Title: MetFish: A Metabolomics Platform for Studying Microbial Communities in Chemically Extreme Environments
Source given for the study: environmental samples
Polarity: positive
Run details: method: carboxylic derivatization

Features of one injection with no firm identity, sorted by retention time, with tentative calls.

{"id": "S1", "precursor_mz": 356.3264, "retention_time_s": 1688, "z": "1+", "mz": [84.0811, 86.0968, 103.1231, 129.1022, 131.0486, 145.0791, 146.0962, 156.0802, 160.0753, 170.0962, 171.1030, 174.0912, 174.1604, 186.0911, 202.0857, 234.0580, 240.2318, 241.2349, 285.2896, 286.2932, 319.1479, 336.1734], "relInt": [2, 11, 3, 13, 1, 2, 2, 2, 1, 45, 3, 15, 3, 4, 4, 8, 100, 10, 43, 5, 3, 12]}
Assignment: Fragments with one fitting formula: 129.1022 C6H13N2O+, 86.0968 C5H12N+. Formula: undetermined. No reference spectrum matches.

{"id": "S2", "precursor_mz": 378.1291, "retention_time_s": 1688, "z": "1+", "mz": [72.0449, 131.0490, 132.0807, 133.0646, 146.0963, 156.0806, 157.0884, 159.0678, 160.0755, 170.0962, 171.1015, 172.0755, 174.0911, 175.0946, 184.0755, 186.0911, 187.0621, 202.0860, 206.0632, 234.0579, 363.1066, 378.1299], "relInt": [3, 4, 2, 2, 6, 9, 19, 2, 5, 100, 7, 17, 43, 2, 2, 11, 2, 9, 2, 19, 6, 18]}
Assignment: Likely calcium adduct ion: CaC14H25N3O5Na+.

{"id": "S3", "precursor_mz": 349.1572, "retention_time_s": 1688, "z": "1+", "mz": [82.0655, 84.0810, 85.0651, 114.0914, 156.0804, 157.0883, 158.0916, 170.0962, 171.1036, 172.0754, 173.0786, 174.0904, 186.0910, 187.0993, 202.0859, 202.1220, 221.0503, 234.0580, 303.1158, 317.1306, 334.1341, 349.1574], "relInt": [1, 2, 1, 12, 1, 21, 2, 13, 5, 20, 1, 4, 1, 1, 1, 1, 2, 2, 1, 2, 3, 100], "label": ["C5H8N+", "C5H10N+", "", "C6H12NO+", "", "C11H11N+•", "", "C12H12N+ loss of C6H13NO3S", "C12H13N+•", "C11H10NO+ loss of C7H15NO2S", "", "", "C12H12NO+ loss of C6H13NO2S", "", "", "", "", "C12H12NO2S+ loss of C6H13NO", "", "", "", "precursor"]}
Assignment: [M+H]+ of C18H24N2O3S; a weak lead is COCC1CCCN1S(=O)(=O)c1cccc2c(N(C)C)cccc12 or something close to it.
Possible structures for C18H24N2O3S [M+H]+ (probability): COCC1CCCN1S(=O)(=O)c1cccc2c(N(C)C)cccc12: 0.33 | other: 0.67

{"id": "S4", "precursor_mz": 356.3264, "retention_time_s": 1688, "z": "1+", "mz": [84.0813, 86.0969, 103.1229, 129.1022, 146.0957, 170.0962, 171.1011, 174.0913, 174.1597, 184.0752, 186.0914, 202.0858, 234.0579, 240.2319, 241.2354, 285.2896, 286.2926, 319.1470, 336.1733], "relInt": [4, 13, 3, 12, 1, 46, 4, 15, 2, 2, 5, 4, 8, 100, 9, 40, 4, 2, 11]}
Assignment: Fragments with one fitting formula: 129.1022 C6H13N2O+, 86.0969 C5H12N+. Formula: undetermined. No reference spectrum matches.

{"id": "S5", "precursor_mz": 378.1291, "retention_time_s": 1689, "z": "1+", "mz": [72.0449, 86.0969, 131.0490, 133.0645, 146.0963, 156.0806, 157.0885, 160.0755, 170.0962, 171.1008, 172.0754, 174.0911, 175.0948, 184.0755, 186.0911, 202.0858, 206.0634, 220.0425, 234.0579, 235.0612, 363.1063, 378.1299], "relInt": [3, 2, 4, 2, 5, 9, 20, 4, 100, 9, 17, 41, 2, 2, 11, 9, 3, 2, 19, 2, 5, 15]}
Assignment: Likely calcium adduct ion: CaC14H25N3O5Na+.

{"id": "S6", "precursor_mz": 349.1572, "retention_time_s": 1689, "z": "1+", "mz": [82.0654, 84.0811, 85.0652, 114.0914, 146.0967, 157.0884, 158.0919, 170.0962, 171.1040, 172.0755, 173.0790, 174.0911, 186.0913, 187.0976, 202.0859, 221.0507, 234.0581, 303.1141, 317.1323, 334.1349, 349.1575], "relInt": [2, 2, 1, 14, 1, 25, 2, 14, 6, 20, 2, 5, 2, 1, 1, 2, 4, 2, 2, 4, 100], "label": ["C5H8N+", "C5H10N+", "", "C6H12NO+", "", "C11H11N+•", "", "C12H12N+ loss of C6H13NO3S", "C12H13N+•", "C11H10NO+ loss of C7H15NO2S", "", "C11H12NO+ loss of C7H13NO2S", "C12H12NO+ loss of C6H13NO2S", "", "", "", "C12H12NO2S+ loss of C6H13NO", "", "C17H21N2O2S+ loss of CH4O", "C17H22N2O3S+•", "precursor"]}
Assignment: [M+H]+ of C18H24N2O3S; a weak lead is COCC1CCCN1S(=O)(=O)c1cccc2c(N(C)C)cccc12 or something close to it. Likely class: Naphthalenes.
Possible structures for C18H24N2O3S [M+H]+ (probability): COCC1CCCN1S(=O)(=O)c1cccc2c(N(C)C)cccc12: 0.33 | other: 0.67

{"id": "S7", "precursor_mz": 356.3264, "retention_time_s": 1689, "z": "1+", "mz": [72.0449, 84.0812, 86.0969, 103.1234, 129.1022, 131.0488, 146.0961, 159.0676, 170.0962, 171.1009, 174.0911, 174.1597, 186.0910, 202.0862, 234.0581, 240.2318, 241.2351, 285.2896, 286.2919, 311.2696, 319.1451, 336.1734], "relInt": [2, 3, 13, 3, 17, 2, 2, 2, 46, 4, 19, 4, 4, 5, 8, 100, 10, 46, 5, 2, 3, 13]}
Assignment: Fragments with one fitting formula: 129.1022 C6H13N2O+, 86.0969 C5H12N+. Formula: undetermined. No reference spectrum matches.

{"id": "S8", "precursor_mz": 317.1309, "retention_time_s": 1689, "z": "1+", "mz": [68.0501, 82.0655, 83.0734, 98.0603, 132.0806, 157.0885, 160.0754, 170.0963, 171.1040, 172.0755, 172.1073, 174.0911, 175.0986, 186.0907, 203.0938, 218.0632, 220.0787, 221.0503, 234.0583, 235.0659, 302.1079, 317.1312], "relInt": [2, 5, 19, 6, 2, 12, 5, 9, 54, 12, 4, 13, 3, 2, 21, 2, 4, 3, 1, 2, 7, 100], "label": ["", "C5H8N+", "", "C5H8NO+", "C9H10N+ loss of C8H11NO2S", "C11H11N+•", "C10H10NO+ loss of C7H11NOS", "C12H12N+ loss of C5H9NO2S", "C12H13N+•", "C11H10NO+ loss of C6H11NOS", "", "C11H12NO+ loss of C6H9NOS", "", "", "C12H13NO2+•", "C12H12NOS+ loss of C5H9NO", "C12H14NOS+ loss of C5H7NO", "", "", "", "", "precursor"]}
Assignment: C17H21N2O2S+; most likely C17H20N2O2S as [M+H]+. No structure assigned.

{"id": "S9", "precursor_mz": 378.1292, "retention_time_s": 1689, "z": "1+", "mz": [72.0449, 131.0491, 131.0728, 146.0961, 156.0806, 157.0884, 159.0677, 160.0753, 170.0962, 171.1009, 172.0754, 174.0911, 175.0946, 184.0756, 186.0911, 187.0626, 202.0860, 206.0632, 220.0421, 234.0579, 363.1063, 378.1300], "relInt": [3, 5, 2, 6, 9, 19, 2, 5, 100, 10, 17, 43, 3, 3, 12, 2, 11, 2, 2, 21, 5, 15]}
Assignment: Likely calcium adduct ion: CaC14H25N3O5Na+.

{"id": "S10", "precursor_mz": 349.1572, "retention_time_s": 1689, "z": "1+", "mz": [82.0657, 84.0813, 85.0652, 114.0915, 157.0885, 158.0914, 170.0962, 171.1037, 172.0755, 173.0789, 174.0911, 186.0912, 187.0981, 202.1219, 221.0500, 234.0585, 303.1150, 317.1318, 334.1335, 349.1575], "relInt": [1, 2, 1, 13, 22, 2, 14, 5, 19, 1, 5, 1, 1, 1, 2, 3, 2, 2, 4, 100], "label": ["C5H8N+", "C5H10N+", "C5H9O+", "C6H12NO+", "C11H11N+•", "", "C12H12N+ loss of C6H13NO3S", "C12H13N+•", "C11H10NO+ loss of C7H15NO2S", "", "C11H12NO+ loss of C7H13NO2S", "C12H12NO+ loss of C6H13NO2S", "", "", "", "C12H12NO2S+ loss of C6H13NO", "", "C17H21N2O2S+ loss of CH4O", "", "precursor"]}
Assignment: [M+H]+ of C18H24N2O3S; a weak lead is COCC1CCCN1S(=O)(=O)c1cccc2c(N(C)C)cccc12 or something close to it.
Possible structures for C18H24N2O3S [M+H]+ (probability): COCC1CCCN1S(=O)(=O)c1cccc2c(N(C)C)cccc12: 0.33 | other: 0.67

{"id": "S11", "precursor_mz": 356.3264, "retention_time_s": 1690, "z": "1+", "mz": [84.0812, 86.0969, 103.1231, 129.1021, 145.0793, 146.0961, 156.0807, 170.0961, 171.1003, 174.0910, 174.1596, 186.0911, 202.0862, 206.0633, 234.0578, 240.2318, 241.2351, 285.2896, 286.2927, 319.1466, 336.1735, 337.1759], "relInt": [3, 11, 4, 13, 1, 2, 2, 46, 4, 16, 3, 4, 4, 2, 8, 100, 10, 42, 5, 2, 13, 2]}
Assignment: Tentative composition C23H43NNa+. Another ion of the same compound would help confirm this. Much of the strong signal is not assigned to this ion.

{"id": "S12", "precursor_mz": 317.1309, "retention_time_s": 1690, "z": "1+", "mz": [68.0501, 82.0656, 83.0734, 98.0604, 132.0805, 157.0884, 160.0751, 170.0962, 171.1040, 172.0755, 172.1072, 174.0912, 175.0987, 186.0916, 203.0939, 204.0973, 218.0630, 220.0788, 221.0500, 235.0655, 302.1078, 317.1313], "relInt": [1, 5, 17, 5, 2, 12, 4, 8, 51, 11, 4, 11, 2, 2, 18, 2, 3, 4, 2, 2, 6, 100], "label": ["", "C5H8N+", "", "C5H8NO+", "", "C11H11N+•", "C10H10NO+ loss of C7H11NOS", "C12H12N+ loss of C5H9NO2S", "C12H13N+•", "C11H10NO+ loss of C6H11NOS", "", "C11H12NO+ loss of C6H9NOS", "", "C12H12NO+ loss of C5H9NOS", "C12H13NO2+•", "", "C12H12NOS+ loss of C5H9NO", "C12H14NOS+ loss of C5H7NO", "", "", "", "precursor"]}
Assignment: C17H21N2O2S+; most likely C17H20N2O2S as [M+H]+. No structure assigned.

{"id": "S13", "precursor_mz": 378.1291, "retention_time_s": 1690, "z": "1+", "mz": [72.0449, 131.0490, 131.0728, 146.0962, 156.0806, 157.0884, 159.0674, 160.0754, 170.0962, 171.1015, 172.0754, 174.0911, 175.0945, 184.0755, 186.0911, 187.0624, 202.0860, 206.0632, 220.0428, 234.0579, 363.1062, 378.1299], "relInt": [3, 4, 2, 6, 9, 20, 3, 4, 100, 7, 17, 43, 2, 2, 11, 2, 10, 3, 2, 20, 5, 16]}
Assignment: Likely calcium adduct ion: CaC14H25N3O5Na+.

{"id": "S14", "precursor_mz": 349.1572, "retention_time_s": 1690, "z": "1+", "mz": [82.0656, 84.0812, 85.0653, 114.0915, 119.0853, 157.0884, 158.0919, 170.0962, 171.1040, 172.0754, 173.0795, 174.0912, 186.0911, 187.0980, 202.0860, 221.0506, 234.0582, 303.1166, 317.1314, 334.1346, 349.1575], "relInt": [1, 2, 1, 13, 1, 23, 2, 15, 5, 18, 1, 4, 2, 1, 1, 2, 3, 2, 2, 4, 100], "label": ["C5H8N+", "C5H10N+", "C5H9O+", "C6H12NO+", "C9H11+", "C11H11N+•", "", "C12H12N+ loss of C6H13NO3S", "C12H13N+•", "C11H10NO+ loss of C7H15NO2S", "", "C11H12NO+ loss of C7H13NO2S", "C12H12NO+ loss of C6H13NO2S", "", "C12H12NO2+ loss of C6H13NOS", "", "C12H12NO2S+ loss of C6H13NO", "C16H19N2O2S+ loss of C2H6O", "", "C17H22N2O3S+•", "precursor"]}
Assignment: [M+H]+ of C18H24N2O3S; a weak lead is COCC1CCCN1S(=O)(=O)c1cccc2c(N(C)C)cccc12 or something close to it.
Possible structures for C18H24N2O3S [M+H]+ (probability): COCC1CCCN1S(=O)(=O)c1cccc2c(N(C)C)cccc12: 0.33 | other: 0.67

{"id": "S15", "precursor_mz": 317.1309, "retention_time_s": 1690, "z": "1+", "mz": [82.0656, 83.0734, 98.0605, 132.0808, 157.0885, 160.0753, 170.0963, 171.1040, 172.0755, 172.1070, 174.0912, 175.0984, 186.0908, 203.0938, 204.0964, 218.0627, 220.0788, 221.0499, 235.0662, 238.1460, 302.1078, 317.1313], "relInt": [5, 18, 5, 2, 13, 5, 9, 57, 12, 4, 12, 2, 2, 19, 2, 3, 4, 3, 2, 2, 7, 100], "label": ["C5H8N+", "", "C5H8NO+", "", "C11H11N+•", "C10H10NO+ loss of C7H11NOS", "C12H12N+ loss of C5H9NO2S", "C12H13N+•", "C11H10NO+ loss of C6H11NOS", "", "C11H12NO+ loss of C6H9NOS", "", "", "C12H13NO2+•", "", "", "C12H14NOS+ loss of C5H7NO", "", "", "", "", "precursor"]}
Assignment: C17H21N2O2S+; most likely C17H20N2O2S as [M+H]+. No structure assigned.

{"id": "S16", "precursor_mz": 468.2296, "retention_time_s": 1690, "z": "1+", "mz": [72.0449, 84.0812, 121.0885, 131.0495, 131.0728, 134.0963, 146.0964, 162.0912, 170.0962, 171.1039, 172.1113, 174.0911, 186.0912, 190.1590, 202.0860, 206.1777, 217.1697, 234.0580, 319.1473, 389.2460, 440.2361, 468.2315], "relInt": [3, 3, 3, 3, 3, 6, 4, 3, 100, 22, 2, 39, 8, 6, 10, 9, 27, 18, 4, 3, 21, 7], "label": ["", "", "", "", "", "C9H12N+", "C10H12N+", "", "C12H12N+", "C12H13N+•", "", "C11H12NO+", "C12H12NO+", "C13H20N+", "C12H12NO2+", "", "C14H21N2+", "C12H12NO2S+", "C17H23N2O2S+ loss of C9H11NO", "", "", "precursor"]}
Assignment: C26H34N3O3S+; most likely C26H33N3O3S as [M+H]+. No structure assigned.

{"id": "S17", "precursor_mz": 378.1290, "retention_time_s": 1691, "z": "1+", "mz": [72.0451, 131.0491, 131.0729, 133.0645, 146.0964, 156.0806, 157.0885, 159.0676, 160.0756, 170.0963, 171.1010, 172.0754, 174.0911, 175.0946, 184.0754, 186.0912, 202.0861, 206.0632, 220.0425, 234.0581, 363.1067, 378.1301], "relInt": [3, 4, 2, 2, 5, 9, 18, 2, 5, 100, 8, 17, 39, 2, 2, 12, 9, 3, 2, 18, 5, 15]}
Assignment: Likely calcium adduct ion: CaC14H25N3O5Na+.

{"id": "S18", "precursor_mz": 317.1308, "retention_time_s": 1691, "z": "1+", "mz": [82.0655, 83.0734, 98.0603, 132.0809, 157.0884, 160.0754, 170.0964, 171.1040, 172.0756, 172.1074, 174.0912, 175.0986, 186.0914, 203.0939, 204.0977, 218.0630, 220.0789, 221.0501, 234.0587, 235.0659, 302.1081, 317.1314], "relInt": [4, 20, 7, 3, 14, 5, 9, 57, 12, 4, 13, 3, 2, 21, 2, 3, 4, 3, 1, 2, 8, 100], "label": ["C5H8N+", "", "C5H8NO+", "C9H10N+ loss of C8H11NO2S", "C11H11N+•", "C10H10NO+ loss of C7H11NOS", "C12H12N+ loss of C5H9NO2S", "C12H13N+•", "C11H10NO+ loss of C6H11NOS", "", "C11H12NO+ loss of C6H9NOS", "", "", "C12H13NO2+•", "", "C12H12NOS+ loss of C5H9NO", "C12H14NOS+ loss of C5H7NO", "", "", "", "C16H18N2O2S+•", "precursor"]}
Assignment: C17H21N2O2S+; most likely C17H20N2O2S as [M+H]+. No structure assigned. Likely class: Naphthalenes.

{"id": "S19", "precursor_mz": 349.1571, "retention_time_s": 1691, "z": "1+", "mz": [82.0656, 84.0812, 85.0653, 114.0914, 157.0884, 158.0919, 170.0962, 171.1037, 172.0754, 173.0790, 174.0911, 186.0909, 187.0989, 202.0869, 202.1227, 221.0505, 234.0582, 303.1159, 317.1314, 334.1340, 336.1745, 349.1575], "relInt": [2, 2, 1, 15, 25, 2, 15, 5, 22, 1, 5, 1, 1, 1, 1, 2, 3, 2, 3, 4, 1, 100], "label": ["C5H8N+", "C5H10N+", "C5H9O+", "C6H12NO+", "C11H11N+•", "", "C12H12N+ loss of C6H13NO3S", "C12H13N+•", "C11H10NO+ loss of C7H15NO2S", "", "C11H12NO+ loss of C7H13NO2S", "C12H12NO+ loss of C6H13NO2S", "", "C12H12NO2+ loss of C6H13NOS", "", "", "C12H12NO2S+ loss of C6H13NO", "C16H19N2O2S+ loss of C2H6O", "", "", "", "precursor"]}
Assignment: [M+H]+ of C18H24N2O3S; a weak lead is COCC1CCCN1S(=O)(=O)c1cccc2c(N(C)C)cccc12 or something close to it.
Possible structures for C18H24N2O3S [M+H]+ (probability): COCC1CCCN1S(=O)(=O)c1cccc2c(N(C)C)cccc12: 0.33 | other: 0.67

{"id": "S20", "precursor_mz": 468.2299, "retention_time_s": 1691, "z": "1+", "mz": [84.0811, 131.0493, 134.0964, 146.0963, 162.0912, 170.0963, 171.1038, 172.1111, 174.0911, 184.0753, 186.0912, 187.0627, 190.1587, 202.0860, 206.1776, 217.1698, 234.0580, 319.1474, 389.2471, 440.2364, 441.2415, 468.2307], "relInt": [3, 3, 5, 4, 3, 100, 20, 3, 38, 2, 9, 2, 5, 10, 10, 28, 21, 5, 3, 19, 2, 6], "label": ["", "", "C9H12N+", "C10H12N+", "", "C12H12N+", "C12H13N+•", "", "C11H12NO+", "", "C12H12NO+", "", "C13H20N+", "C12H12NO2+", "", "C14H21N2+", "C12H12NO2S+", "C17H23N2O2S+ loss of C9H11NO", "", "C25H34N3O2S+ loss of CO", "", "precursor"]}
Assignment: C26H34N3O3S+; most likely C26H33N3O3S as [M+H]+. No structure assigned.

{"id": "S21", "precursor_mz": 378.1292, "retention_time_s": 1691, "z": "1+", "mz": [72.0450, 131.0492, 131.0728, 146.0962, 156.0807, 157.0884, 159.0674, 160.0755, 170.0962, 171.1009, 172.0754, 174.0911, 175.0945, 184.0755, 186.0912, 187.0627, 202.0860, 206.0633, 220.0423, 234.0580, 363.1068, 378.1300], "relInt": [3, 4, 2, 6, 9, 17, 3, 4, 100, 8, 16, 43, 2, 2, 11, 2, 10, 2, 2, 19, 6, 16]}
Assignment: Likely calcium adduct ion: CaC14H25N3O5Na+.

{"id": "S22", "precursor_mz": 317.1309, "retention_time_s": 1691, "z": "1+", "mz": [82.0657, 83.0734, 98.0605, 132.0805, 157.0884, 160.0756, 170.0961, 171.1040, 172.0753, 172.1072, 174.0911, 175.0978, 186.0910, 188.0704, 203.0938, 218.0628, 220.0784, 221.0495, 234.0595, 235.0659, 302.1081, 317.1313], "relInt": [3, 16, 6, 2, 11, 5, 7, 47, 12, 3, 11, 2, 1, 1, 18, 3, 5, 3, 1, 2, 6, 100], "label": ["C5H8N+", "", "C5H8NO+", "C9H10N+ loss of C8H11NO2S", "C11H11N+•", "C10H10NO+ loss of C7H11NOS", "C12H12N+ loss of C5H9NO2S", "C12H13N+•", "C11H10NO+ loss of C6H11NOS", "", "C11H12NO+ loss of C6H9NOS", "", "", "", "C12H13NO2+•", "", "", "", "", "", "C16H18N2O2S+•", "precursor"]}
Assignment: C17H21N2O2S+; most likely C17H20N2O2S as [M+H]+. No structure assigned. Likely class: Naphthalenes.
